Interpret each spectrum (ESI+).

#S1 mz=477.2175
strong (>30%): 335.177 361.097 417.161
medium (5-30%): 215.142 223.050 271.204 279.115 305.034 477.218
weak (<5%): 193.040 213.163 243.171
Candidate ion formulas, none certain: C31H29N2O3+ (88% of fragment height). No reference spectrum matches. RT 4.6 min.

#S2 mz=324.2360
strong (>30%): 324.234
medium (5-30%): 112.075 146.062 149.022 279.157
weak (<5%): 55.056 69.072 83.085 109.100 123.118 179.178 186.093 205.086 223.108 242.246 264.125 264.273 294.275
By mass alone: 123.118 C9H15+, 83.085 C6H11+. Formula: undetermined. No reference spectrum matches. RT 3.5 min.

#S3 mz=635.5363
strong (>30%): 329.243 [C17H33N2O4+] 355.211 635.536 [precursor]
medium (5-30%): 59.062 337.199 [C19H29O5+] 351.309 353.209 [C18H29N2O5+]
weak (<5%): 489.388 617.375 617.398 617.434 618.415
Tentative composition C38H71N2O5+. Another ion of the same compound would help confirm this. RT 3.1 min.

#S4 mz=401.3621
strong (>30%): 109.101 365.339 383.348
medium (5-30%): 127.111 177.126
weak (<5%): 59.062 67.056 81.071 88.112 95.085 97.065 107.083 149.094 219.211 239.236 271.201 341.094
Tentative composition C24H49O4+. Another ion of the same compound would help confirm this. RT 3.6 min.

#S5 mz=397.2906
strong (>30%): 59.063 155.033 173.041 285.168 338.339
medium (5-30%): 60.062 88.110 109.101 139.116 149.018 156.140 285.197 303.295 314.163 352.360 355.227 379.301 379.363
By mass alone: 109.101 C8H13+. Formula: undetermined. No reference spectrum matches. RT 4.0 min.

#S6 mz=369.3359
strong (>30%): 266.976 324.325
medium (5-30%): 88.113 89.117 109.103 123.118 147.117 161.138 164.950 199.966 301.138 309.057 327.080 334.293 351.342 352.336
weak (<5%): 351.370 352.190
By mass alone: 161.138 C6H17N4O+, 147.117 C11H15+, 88.113 C5H14N+. Formula: undetermined. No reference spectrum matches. RT 4.4 min.

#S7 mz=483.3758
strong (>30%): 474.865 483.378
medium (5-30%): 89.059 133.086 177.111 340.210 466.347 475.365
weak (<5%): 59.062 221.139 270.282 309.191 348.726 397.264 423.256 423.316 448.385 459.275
Neutral losses: NH3 to 466.347. By mass alone: 133.086 C6H13O3+, 89.059 C4H9O2+. Often a marker: 133.086 (polyethylene glycol unit), 89.059 (polyethylene glycol unit); isomers are possible. Formula: undetermined. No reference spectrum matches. RT 3.7 min.

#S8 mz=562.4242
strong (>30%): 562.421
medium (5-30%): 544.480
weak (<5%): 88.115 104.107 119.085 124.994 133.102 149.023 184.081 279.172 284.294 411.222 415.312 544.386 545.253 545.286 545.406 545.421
By mass alone: 133.102 C10H13+, 119.085 C9H11+, 104.107 C5H14NO+. Often a marker: 104.107 (choline); isomers are possible. Formula: undetermined. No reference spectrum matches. RT 3.1 min.

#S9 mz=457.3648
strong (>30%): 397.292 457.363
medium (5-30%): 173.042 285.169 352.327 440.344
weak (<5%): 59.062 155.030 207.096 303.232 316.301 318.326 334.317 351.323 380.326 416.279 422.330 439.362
Tentative composition C28H50NaO3+. Another ion of the same compound would help confirm this. RT 4.0 min.

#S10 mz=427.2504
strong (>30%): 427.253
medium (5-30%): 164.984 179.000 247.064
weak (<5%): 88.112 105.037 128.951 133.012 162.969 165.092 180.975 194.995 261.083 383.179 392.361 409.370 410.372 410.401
By mass alone: 165.092 C10H13O2+, 88.112 C5H14N+. Formula: undetermined. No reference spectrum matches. RT 4.6 min.

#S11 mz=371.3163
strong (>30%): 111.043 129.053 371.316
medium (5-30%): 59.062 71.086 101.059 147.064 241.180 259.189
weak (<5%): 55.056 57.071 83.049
The ion is C22H43O4+. RT 3.4 min.

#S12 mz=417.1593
strong (>30%): 417.160 [precursor]
medium (5-30%): 147.116 [C11H15+] 223.052 [C11H12O3P+] 229.003 [C5H11O6P2+ (piece *OP1OCC2(COP(O)OC2)CO1)] 279.115 [C15H20O3P+] 335.176 [C19H28O3P+] 361.097 [C15H23O6P2+]
weak (<5%): 57.072 147.019 [C5H8O3P+] 159.080 [C11H11O+] 165.030 205.040 210.992 [C5H9O5P2+ (piece *P1OCC2(CO1)COP(O)OC2)] 213.162 215.143 [C15H19O+] 243.174 [C17H23O+] 271.206 305.034 [C11H15O6P2+]
[M+H]+ of C19H30O6P2, probably CC(C)(C)c1ccc(OP2OCC3(COP(O)OC3)CO2)c(C(C)(C)C)c1. RT 4.6 min.
Candidates for C19H30O6P2 [M+H]+, with the chance of each: CC(C)(C)c1ccc(OP2OCC3(COP(O)OC3)CO2)c(C(C)(C)C)c1, p=0.79 | other, p=0.21

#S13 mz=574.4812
strong (>30%): 149.022 205.085 [C12H13O3+] 279.158 [C16H23O4+] 557.454 [C36H61O4+] 574.478 [precursor]
medium (5-30%): 277.215 [C18H29O2+] 279.229 539.449 [C36H59O3+]
weak (<5%): 296.186 473.351 521.435
Tentative composition C36H64NO4+. RT 3.8 min.

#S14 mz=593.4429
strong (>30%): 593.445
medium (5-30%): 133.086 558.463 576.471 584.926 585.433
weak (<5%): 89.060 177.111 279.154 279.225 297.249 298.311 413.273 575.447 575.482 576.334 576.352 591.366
By mass alone: 133.086 C6H13O3+, 89.060 C4H9O2+. Often a marker: 133.086 (polyethylene glycol unit), 89.060 (polyethylene glycol unit); isomers are possible. Formula: undetermined. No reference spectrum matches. RT 3.6 min.

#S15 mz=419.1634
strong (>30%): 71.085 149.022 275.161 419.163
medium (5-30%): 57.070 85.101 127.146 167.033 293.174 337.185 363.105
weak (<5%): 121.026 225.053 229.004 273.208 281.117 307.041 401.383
By mass alone: 85.101 C6H13+, 71.085 C5H11+, 57.070 C4H9+. Formula: undetermined. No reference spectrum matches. RT 4.6 min.

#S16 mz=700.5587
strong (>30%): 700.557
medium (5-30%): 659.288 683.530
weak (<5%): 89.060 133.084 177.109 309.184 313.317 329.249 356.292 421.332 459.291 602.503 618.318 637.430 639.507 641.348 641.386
Tentative composition C36H78NO11+. RT 3.2 min.

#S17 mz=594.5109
strong (>30%): 559.471 [C36H63O4+] 577.482 [C36H65O5+]
medium (5-30%): 405.369 523.452 [C36H59O2+] 541.454
weak (<5%): 279.229 291.230 307.265 311.260 391.361 419.391 449.361 463.377 477.389 489.383 541.481 577.357
Likely formula C36H64O5 ([M+NH4]+, ion C36H68NO5+). RT 3.3 min.

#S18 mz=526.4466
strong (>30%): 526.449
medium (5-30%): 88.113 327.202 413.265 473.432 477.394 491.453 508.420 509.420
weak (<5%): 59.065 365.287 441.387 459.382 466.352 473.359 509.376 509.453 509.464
Neutral losses: NH3 to 509.420. By mass alone: 88.113 C5H14N+. Formula: undetermined. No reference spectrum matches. RT 4.0 min.

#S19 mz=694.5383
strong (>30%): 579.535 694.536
The ion is C37H77NO8P+. RT 4.6 min.

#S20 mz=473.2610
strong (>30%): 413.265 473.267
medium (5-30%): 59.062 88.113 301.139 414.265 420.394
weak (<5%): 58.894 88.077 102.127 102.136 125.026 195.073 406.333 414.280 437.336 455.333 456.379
By mass alone: 102.127 C6H16N+, 88.113 C5H14N+. Formula: undetermined. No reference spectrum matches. RT 3.3 min.

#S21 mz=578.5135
strong (>30%): 561.487 [C36H65O4+] 578.516 [precursor]
medium (5-30%): 279.228 525.467 [C36H61O2+] 543.452 543.480 [C36H63O3+]
weak (<5%): 377.343 417.369 463.380 477.407 507.462 560.489
Likely formula C36H64O4 ([M+NH4]+, ion C36H68NO4+). RT 4.7 min.
Candidates for C36H64O4 [M+NH4]+, with the chance of each: CCCCCCC1C=CC(CCCCCCCC(=O)O)C(C=CCCCCCCCC(=O)O)C1CCCCCC, p=0.30 | CCCCCC=CCC1C(CCCCCC)C=CC(CCCCCCCC(=O)O)C1CCCCCCCC(=O)O, p=0.13 | CCCCCC1C=CC(CCCCCCCCC(=O)O)C(C=CCCCCCCCCC(=O)O)C1CCCCC, p=0.09 | other, p=0.48

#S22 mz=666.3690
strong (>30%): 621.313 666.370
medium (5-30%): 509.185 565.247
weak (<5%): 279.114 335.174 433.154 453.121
Candidate ion formulas, none certain: C31H56NO14+ (94% of fragment height). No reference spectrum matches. RT 4.7 min.

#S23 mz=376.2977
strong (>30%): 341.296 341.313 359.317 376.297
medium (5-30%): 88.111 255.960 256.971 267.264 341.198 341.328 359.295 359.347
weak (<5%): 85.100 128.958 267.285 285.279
The ion is C22H43KNO+. Another ion of the same compound would help confirm this. RT 4.5 min.

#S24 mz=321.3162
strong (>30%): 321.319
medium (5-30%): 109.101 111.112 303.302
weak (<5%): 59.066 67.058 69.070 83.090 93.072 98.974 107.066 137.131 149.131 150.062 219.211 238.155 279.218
By mass alone: 109.101 C8H13+, 69.070 C5H9+. Formula: undetermined. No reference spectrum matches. RT 4.5 min.

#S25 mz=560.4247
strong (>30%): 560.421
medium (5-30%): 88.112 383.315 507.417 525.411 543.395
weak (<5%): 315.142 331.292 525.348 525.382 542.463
Neutral losses: NH3 to 543.395. By mass alone: 88.112 C5H14N+. Formula: undetermined. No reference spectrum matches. RT 4.6 min.

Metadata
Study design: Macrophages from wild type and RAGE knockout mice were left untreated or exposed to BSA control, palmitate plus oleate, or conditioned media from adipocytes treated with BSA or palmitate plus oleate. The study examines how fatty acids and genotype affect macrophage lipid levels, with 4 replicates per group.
Method: QTOF positive mode
Run type: pooled QC
Dataset: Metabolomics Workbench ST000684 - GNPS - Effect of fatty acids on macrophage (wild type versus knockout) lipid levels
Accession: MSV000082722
